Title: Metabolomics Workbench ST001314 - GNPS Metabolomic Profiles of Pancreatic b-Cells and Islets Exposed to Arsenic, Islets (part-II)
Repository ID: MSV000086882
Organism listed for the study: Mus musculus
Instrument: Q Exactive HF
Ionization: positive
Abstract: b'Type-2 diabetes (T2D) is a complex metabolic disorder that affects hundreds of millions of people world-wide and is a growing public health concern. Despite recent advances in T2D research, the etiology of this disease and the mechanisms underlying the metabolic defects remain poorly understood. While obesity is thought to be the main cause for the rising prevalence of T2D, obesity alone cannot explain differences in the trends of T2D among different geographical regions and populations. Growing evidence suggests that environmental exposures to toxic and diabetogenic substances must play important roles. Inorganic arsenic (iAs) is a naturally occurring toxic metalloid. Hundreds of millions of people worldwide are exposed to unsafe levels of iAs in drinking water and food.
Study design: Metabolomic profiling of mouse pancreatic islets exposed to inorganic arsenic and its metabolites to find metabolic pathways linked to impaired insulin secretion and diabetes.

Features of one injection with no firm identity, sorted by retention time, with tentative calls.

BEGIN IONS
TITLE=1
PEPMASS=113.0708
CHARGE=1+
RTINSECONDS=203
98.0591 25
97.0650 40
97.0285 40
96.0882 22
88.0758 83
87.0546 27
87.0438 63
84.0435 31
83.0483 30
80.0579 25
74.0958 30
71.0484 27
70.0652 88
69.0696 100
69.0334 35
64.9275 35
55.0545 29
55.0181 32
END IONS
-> Tentative composition C5H9N2O+.

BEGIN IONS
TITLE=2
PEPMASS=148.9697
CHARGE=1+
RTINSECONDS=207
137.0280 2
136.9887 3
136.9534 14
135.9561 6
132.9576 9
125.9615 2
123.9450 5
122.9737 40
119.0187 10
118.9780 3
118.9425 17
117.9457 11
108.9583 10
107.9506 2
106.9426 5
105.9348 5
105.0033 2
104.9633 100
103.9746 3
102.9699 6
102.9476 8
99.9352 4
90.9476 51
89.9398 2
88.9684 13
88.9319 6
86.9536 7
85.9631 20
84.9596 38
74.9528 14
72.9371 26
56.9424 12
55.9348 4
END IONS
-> Likely inorganic or metal-containing ion. Confidence 0.80.

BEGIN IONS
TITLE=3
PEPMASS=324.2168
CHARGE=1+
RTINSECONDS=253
224.1606 11
219.8720 2
207.1548 2
206.1511 35
203.1111 2
202.1070 65 C9H16NO4+ (C9H14 lost)
184.1693 30 C11H22NO+ (C7H8O3 lost)
145.0494 46 C6H9O4+ (C12H21N lost)
141.0157 20
128.1068 31 C7H14NO+ (C11H16O3 lost)
123.1168 16 C9H15+
103.0947 3
102.0912 100 C5H12NO+
101.0238 2
99.0444 4
95.0852 4 C7H11+
84.0807 17 C5H10N+
81.0697 36 C6H9+
81.0396 2
79.0540 2
67.0544 5 C5H7+
58.0655 4 C3H8N+
END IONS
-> Tentative composition C18H30NO4+. Confidence 0.78.
